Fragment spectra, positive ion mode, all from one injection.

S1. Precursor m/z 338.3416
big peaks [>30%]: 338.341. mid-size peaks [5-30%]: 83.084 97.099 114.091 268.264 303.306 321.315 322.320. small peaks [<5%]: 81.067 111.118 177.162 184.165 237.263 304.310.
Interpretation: The ion is C22H44NO+. A better scan would help confirm this. It comes off at 8.3 min.

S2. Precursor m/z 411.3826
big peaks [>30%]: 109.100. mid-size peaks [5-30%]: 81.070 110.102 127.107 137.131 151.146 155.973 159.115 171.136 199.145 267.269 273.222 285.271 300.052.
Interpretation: The ion is C26H51O3+. A better scan would help confirm this. It comes off at 8.4 min.
Assigned peaks: m/z 81.070 C6H9+ | m/z 109.100 C8H13+ | m/z 137.131 C10H17+ | m/z 267.269 C18H35O+

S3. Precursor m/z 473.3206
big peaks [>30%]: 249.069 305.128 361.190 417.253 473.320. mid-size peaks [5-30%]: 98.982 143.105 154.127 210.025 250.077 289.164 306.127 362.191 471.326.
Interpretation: Ion C29H46O3P+, likely [M+H]+ of C29H45O3P; structure open. Likely class: Benzene and substituted derivatives. It comes off at 8.4 min.
Assigned peaks: m/z 305.128 C17H22O3P+ | m/z 361.190 C21H30O3P+ | m/z 417.253 C25H38O3P+ | m/z 473.320 C29H46O3P+ (precursor)
Ranked candidates for C29H45O3P [M+H]+: CC(C)(C)c1ccc(OP(C)(=O)Oc2ccc(C(C)(C)C)cc2C(C)(C)C)c(C(C)(C)C)c1, p=25% | bis(2,4-ditert-butylphenyl) methyl phosphite, COP(Oc1ccc(C(C)(C)C)cc1C(C)(C)C)Oc1ccc(C(C)(C)C)cc1C(C)(C)C, p=14% | Cc1cc(C(C)(C)C)c(OP(O)Oc2ccc(C(C)(C)C)cc2C(C)(C)C)c(C(C)(C)C)c1, p=11% | not listed, p=50%

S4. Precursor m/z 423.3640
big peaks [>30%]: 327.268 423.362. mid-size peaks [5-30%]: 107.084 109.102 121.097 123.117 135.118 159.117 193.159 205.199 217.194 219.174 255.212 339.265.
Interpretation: Ion formula probably C30H47O+. A better scan would help confirm this. It comes off at 8.4 min.
Assigned peaks: m/z 109.102 C8H13+ | m/z 123.117 C9H15+ | m/z 159.117 C12H15+ | m/z 193.159 C13H21O+ | m/z 217.194 C16H25+ | m/z 219.174 C15H23O+ | m/z 255.212 C19H27+ | m/z 327.268 C23H35O+ | m/z 423.362 C30H47O+ (precursor)

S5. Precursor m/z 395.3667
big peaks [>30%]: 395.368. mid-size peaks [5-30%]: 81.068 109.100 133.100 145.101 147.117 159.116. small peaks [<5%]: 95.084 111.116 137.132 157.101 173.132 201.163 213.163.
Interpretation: Ion formula probably C29H47+. It comes off at 8.4 min.
Assigned peaks: m/z 109.100 C8H13+ | m/z 111.116 C8H15+ | m/z 133.100 C10H13+ | m/z 137.132 C10H17+ | m/z 145.101 C11H13+ | m/z 147.117 C11H15+ | m/z 157.101 C12H13+ | m/z 159.116 C12H15+ | m/z 173.132 C13H17+ | m/z 201.163 C15H21+ | m/z 213.163 C16H21+ | m/z 395.368 C29H47+ (precursor)

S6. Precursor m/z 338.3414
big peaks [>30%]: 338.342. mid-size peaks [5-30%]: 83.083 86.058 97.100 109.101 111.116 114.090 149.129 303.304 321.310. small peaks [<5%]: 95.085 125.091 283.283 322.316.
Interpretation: The ion is C22H44NO+. It comes off at 8.4 min.

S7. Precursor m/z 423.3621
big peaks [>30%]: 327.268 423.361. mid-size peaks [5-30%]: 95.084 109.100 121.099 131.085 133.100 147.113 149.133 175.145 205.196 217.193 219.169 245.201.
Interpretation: The ion is C30H47O+. A better scan would help confirm this. It comes off at 8.4 min.

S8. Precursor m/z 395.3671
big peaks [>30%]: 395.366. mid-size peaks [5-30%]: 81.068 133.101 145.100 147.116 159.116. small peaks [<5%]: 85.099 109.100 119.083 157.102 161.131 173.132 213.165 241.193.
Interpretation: The ion is C29H47+. A better scan would help confirm this. It comes off at 8.4 min.

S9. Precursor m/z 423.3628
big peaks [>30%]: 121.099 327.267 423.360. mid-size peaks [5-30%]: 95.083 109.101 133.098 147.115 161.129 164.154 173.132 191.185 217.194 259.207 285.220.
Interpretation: Ion formula probably C30H47O+. It comes off at 8.4 min.

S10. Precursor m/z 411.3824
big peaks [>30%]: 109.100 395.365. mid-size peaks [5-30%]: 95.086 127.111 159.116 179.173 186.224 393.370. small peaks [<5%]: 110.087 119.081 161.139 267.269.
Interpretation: Ion formula probably C26H51O3+. It comes off at 8.4 min.
Assigned peaks: m/z 95.086 C7H11+ | m/z 109.100 C8H13+ | m/z 127.111 C8H15O+ | m/z 159.116 C12H15+ | m/z 267.269 C18H35O+ | m/z 393.370 C26H49O2+
Ranked candidates for C26H50O3 [M+H]+: 4-(oxolan-2-yl)butan-2-yl octadecanoate, CCCCCCCCCCCCCCCCCC(=O)OC(C)CCC1CCCO1, p=9% | octyl (Z,12R)-12-hydroxyoctadec-9-enoate, CCCCCCCCOC(=O)CCCCCCCC=CCC(O)CCCCCC, p=6% | 6-(oxiran-2-yl)hexyl octadecanoate, CCCCCCCCCCCCCCCCCC(=O)OCCCCCCC1CO1, p=5% | not listed, p=80%

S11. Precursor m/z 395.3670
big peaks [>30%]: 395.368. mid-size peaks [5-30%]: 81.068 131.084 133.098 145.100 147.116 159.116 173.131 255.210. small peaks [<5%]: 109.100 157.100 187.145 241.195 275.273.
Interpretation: Ion formula probably C29H47+. Likely class: Steroids and steroid derivatives. It comes off at 8.4 min.
Assigned peaks: m/z 145.100 C11H13+ | m/z 147.116 C11H15+ | m/z 159.116 C12H15+ | m/z 173.131 C13H17+ | m/z 241.195 C18H25+ | m/z 255.210 C19H27+ | m/z 275.273 C20H35+ | m/z 395.368 C29H47+ (precursor)
Ranked candidates: Ikshusterol, CCC(CCC(C)C1CCC2C3C(O)C=C4CC(O)CCC4(C)C3CCC12C)C(C)C as [M+H-2H2O]+, p=19% | Stigmast-4-ene-3,6-diol, CCC(CCC(C)C1CCC2C3CC(O)C4=CC(O)CCC4(C)C3CCC12C)C(C)C as [M+H-2H2O]+, p=4% | CCC(CCC(C)C1CCC2C3C=CC4=CC=CCC4(C)C3CCC12C)C(C)C as [M+H]+, p=4% | not listed, p=73%

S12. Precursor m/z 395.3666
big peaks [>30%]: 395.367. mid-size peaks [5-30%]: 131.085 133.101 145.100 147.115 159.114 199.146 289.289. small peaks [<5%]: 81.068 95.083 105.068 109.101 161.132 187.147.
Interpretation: Ion formula probably C29H47+. Likely class: Steroids and steroid derivatives. It comes off at 8.4 min.
Assigned peaks: m/z 109.101 C8H13+ | m/z 131.085 C10H11+ | m/z 133.101 C10H13+ | m/z 145.100 C11H13+ | m/z 161.132 C12H17+ | m/z 187.147 C14H19+ | m/z 289.289 C21H37+ | m/z 395.367 C29H47+ (precursor)
Ranked candidates: Ikshusterol, CCC(CCC(C)C1CCC2C3C(O)C=C4CC(O)CCC4(C)C3CCC12C)C(C)C as [M+H-2H2O]+, p=19% | Stigmast-4-ene-3,6-diol, CCC(CCC(C)C1CCC2C3CC(O)C4=CC(O)CCC4(C)C3CCC12C)C(C)C as [M+H-2H2O]+, p=4% | CCC(CCC(C)C1CCC2C3C=CC4=CC=CCC4(C)C3CCC12C)C(C)C as [M+H]+, p=4% | not listed, p=73%

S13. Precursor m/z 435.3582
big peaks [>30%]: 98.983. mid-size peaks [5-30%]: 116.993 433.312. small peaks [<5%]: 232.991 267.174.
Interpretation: [M+H]+ of C24H51O4P; a weak lead is Tris(2-ethylhexyl)phosphate, CCCCC(CC)COP(=O)(OCC(CC)CCCC)OCC(CC)CCCC or something close to it. A better scan would help confirm this. It comes off at 8.5 min.
Assigned peaks: m/z 98.983 H4O4P+
Ranked candidates for C24H51O4P [M+H]+: Tris(2-ethylhexyl)phosphate, CCCCC(CC)COP(=O)(OCC(CC)CCCC)OCC(CC)CCCC, p=27% | trioctyl phosphate, CCCCCCCCOP(=O)(OCCCCCCCC)OCCCCCCCC, p=3% | not listed, p=70%

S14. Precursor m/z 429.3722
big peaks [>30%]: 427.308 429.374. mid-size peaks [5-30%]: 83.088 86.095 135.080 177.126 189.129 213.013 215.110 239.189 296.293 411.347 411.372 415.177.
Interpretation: No annotation. It comes off at 8.5 min.

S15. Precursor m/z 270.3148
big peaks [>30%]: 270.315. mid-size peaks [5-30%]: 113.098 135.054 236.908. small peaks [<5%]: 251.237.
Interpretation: The ion is C18H40N+. It comes off at 8.5 min.

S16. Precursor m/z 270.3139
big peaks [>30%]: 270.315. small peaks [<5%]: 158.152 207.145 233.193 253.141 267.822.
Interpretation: Ion formula probably C18H40N+. A better scan would help confirm this. It comes off at 8.7 min.

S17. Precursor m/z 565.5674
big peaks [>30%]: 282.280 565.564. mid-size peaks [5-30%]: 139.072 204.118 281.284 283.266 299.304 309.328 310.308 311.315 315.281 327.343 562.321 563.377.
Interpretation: [M+H]+ of C36H72N2O2; a weak lead is N-[2-(hexadecanoylamino)ethyl]octadecanamide, CCCCCCCCCCCCCCCCCC(=O)NCCNC(=O)CCCCCCCCCCCCCCC or something close to it. A better scan would help confirm this. It comes off at 8.8 min.
Assigned peaks: m/z 281.284 C19H37O+ | m/z 282.280 C18H36NO+ | m/z 299.304 C18H39N2O+ | m/z 310.308 C20H40NO+ | m/z 565.564 C36H73N2O2+ (precursor)
Ranked candidates for C36H72N2O2 [M+H]+: N-[2-(hexadecanoylamino)ethyl]octadecanamide, CCCCCCCCCCCCCCCCCC(=O)NCCNC(=O)CCCCCCCCCCCCCCC, p=69% | not listed, p=31%

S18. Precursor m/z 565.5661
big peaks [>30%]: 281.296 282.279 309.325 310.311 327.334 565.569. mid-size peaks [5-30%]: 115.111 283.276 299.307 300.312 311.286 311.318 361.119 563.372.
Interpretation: [M+H]+ of C36H72N2O2; probably N-[2-(hexadecanoylamino)ethyl]octadecanamide, CCCCCCCCCCCCCCCCCC(=O)NCCNC(=O)CCCCCCCCCCCCCCC or a near isomer. It comes off at 8.9 min.
Assigned peaks: m/z 115.111 C7H15O+ | m/z 281.296 C18H37N2+ | m/z 282.279 C18H36NO+ | m/z 309.325 C20H41N2+ | m/z 310.311 C20H40NO+ | m/z 565.569 C36H73N2O2+ (precursor)
Ranked candidates for C36H72N2O2 [M+H]+: N-[2-(hexadecanoylamino)ethyl]octadecanamide, CCCCCCCCCCCCCCCCCC(=O)NCCNC(=O)CCCCCCCCCCCCCCC, p=70% | not listed, p=30%

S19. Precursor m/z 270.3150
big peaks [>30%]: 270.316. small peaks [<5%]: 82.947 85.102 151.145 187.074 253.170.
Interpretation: The ion is C18H40N+. It comes off at 8.9 min.

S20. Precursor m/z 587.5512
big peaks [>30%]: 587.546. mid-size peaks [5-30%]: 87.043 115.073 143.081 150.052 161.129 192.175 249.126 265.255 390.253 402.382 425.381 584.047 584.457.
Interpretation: Ion formula probably C36H72N2NaO2+. This ion alone may not settle the call. It comes off at 8.9 min.

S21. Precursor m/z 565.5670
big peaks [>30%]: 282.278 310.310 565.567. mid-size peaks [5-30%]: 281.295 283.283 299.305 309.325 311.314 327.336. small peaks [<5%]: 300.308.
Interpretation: [M+H]+ of C36H72N2O2; probably N-[2-(hexadecanoylamino)ethyl]octadecanamide, CCCCCCCCCCCCCCCCCC(=O)NCCNC(=O)CCCCCCCCCCCCCCC or a near isomer. Likely class: Fatty Acyls. It comes off at 8.9 min.
Assigned peaks: m/z 281.295 C18H37N2+ | m/z 282.278 C18H36NO+ | m/z 299.305 C18H39N2O+ | m/z 309.325 C20H41N2+ | m/z 310.310 C20H40NO+ | m/z 327.336 C20H43N2O+ | m/z 565.567 C36H73N2O2+ (precursor)
Ranked candidates for C36H72N2O2 [M+H]+: N-[2-(hexadecanoylamino)ethyl]octadecanamide, CCCCCCCCCCCCCCCCCC(=O)NCCNC(=O)CCCCCCCCCCCCCCC, p=73% | not listed, p=27%

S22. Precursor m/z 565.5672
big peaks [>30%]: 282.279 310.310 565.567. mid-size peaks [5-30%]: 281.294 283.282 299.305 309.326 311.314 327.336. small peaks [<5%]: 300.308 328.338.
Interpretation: [M+H]+ of C36H72N2O2; probably N-[2-(hexadecanoylamino)ethyl]octadecanamide, CCCCCCCCCCCCCCCCCC(=O)NCCNC(=O)CCCCCCCCCCCCCCC or a near isomer. Likely class: Fatty Acyls. It comes off at 9.0 min.
Assigned peaks: m/z 281.294 C18H37N2+ | m/z 282.279 C18H36NO+ | m/z 299.305 C18H39N2O+ | m/z 309.326 C20H41N2+ | m/z 310.310 C20H40NO+ | m/z 327.336 C20H43N2O+ | m/z 565.567 C36H73N2O2+ (precursor)
Ranked candidates for C36H72N2O2 [M+H]+: N-[2-(hexadecanoylamino)ethyl]octadecanamide, CCCCCCCCCCCCCCCCCC(=O)NCCNC(=O)CCCCCCCCCCCCCCC, p=73% | not listed, p=27%

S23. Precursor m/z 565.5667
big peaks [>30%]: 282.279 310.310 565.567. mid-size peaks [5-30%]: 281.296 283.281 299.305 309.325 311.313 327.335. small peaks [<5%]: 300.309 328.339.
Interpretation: [M+H]+ of C36H72N2O2; probably N-[2-(hexadecanoylamino)ethyl]octadecanamide, CCCCCCCCCCCCCCCCCC(=O)NCCNC(=O)CCCCCCCCCCCCCCC or a near isomer. Likely class: Fatty Acyls. It comes off at 9.0 min.
Assigned peaks: m/z 281.296 C18H37N2+ | m/z 282.279 C18H36NO+ | m/z 299.305 C18H39N2O+ | m/z 309.325 C20H41N2+ | m/z 310.310 C20H40NO+ | m/z 327.335 C20H43N2O+ | m/z 565.567 C36H73N2O2+ (precursor)
Ranked candidates for C36H72N2O2 [M+H]+: N-[2-(hexadecanoylamino)ethyl]octadecanamide, CCCCCCCCCCCCCCCCCC(=O)NCCNC(=O)CCCCCCCCCCCCCCC, p=73% | not listed, p=27%

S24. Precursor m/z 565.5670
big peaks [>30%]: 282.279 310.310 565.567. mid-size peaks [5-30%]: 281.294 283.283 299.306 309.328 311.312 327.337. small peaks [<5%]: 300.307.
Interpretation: [M+H]+ of C36H72N2O2; probably N-[2-(hexadecanoylamino)ethyl]octadecanamide, CCCCCCCCCCCCCCCCCC(=O)NCCNC(=O)CCCCCCCCCCCCCCC or a near isomer. Likely class: Fatty Acyls. It comes off at 9.0 min.
Assigned peaks: m/z 281.294 C18H37N2+ | m/z 282.279 C18H36NO+ | m/z 299.306 C18H39N2O+ | m/z 309.328 C20H41N2+ | m/z 310.310 C20H40NO+ | m/z 327.337 C20H43N2O+ | m/z 565.567 C36H73N2O2+ (precursor)
Ranked candidates for C36H72N2O2 [M+H]+: N-[2-(hexadecanoylamino)ethyl]octadecanamide, CCCCCCCCCCCCCCCCCC(=O)NCCNC(=O)CCCCCCCCCCCCCCC, p=73% | not listed, p=27%

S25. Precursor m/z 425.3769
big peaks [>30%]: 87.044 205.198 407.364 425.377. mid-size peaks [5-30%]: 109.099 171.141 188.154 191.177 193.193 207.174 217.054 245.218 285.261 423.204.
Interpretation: Ion formula probably C30H49O+. Much of the strong signal is not assigned to this ion. It comes off at 9.1 min.

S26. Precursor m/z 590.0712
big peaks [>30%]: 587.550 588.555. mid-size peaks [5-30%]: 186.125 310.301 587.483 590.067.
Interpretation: Reads as inorganic or metal-containing ion. It comes off at 9.1 min.

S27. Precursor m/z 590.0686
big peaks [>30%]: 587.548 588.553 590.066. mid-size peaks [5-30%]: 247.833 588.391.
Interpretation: Reads as inorganic or metal-containing ion. A better scan would help confirm this. It comes off at 9.1 min.

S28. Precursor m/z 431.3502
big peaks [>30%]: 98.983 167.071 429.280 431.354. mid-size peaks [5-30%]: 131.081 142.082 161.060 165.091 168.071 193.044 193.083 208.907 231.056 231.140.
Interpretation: The ion is C28H47O3+. A better scan would help confirm this. It comes off at 9.2 min.

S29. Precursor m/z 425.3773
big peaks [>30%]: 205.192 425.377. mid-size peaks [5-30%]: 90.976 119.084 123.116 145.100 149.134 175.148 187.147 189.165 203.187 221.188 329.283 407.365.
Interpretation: Losses from the precursor: H2O to 407.365. Small ions: 145.100 C11H13+, 123.116 C9H15+, 119.084 C9H11+. It comes off at 9.3 min.

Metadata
Organism or sample type: Homo sapiens
Acquired on: maXis
Study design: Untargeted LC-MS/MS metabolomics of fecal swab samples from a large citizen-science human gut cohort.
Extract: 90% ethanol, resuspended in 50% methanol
Material: feces
Data set: AmericanGut3K dataset
Keywords: Fecal
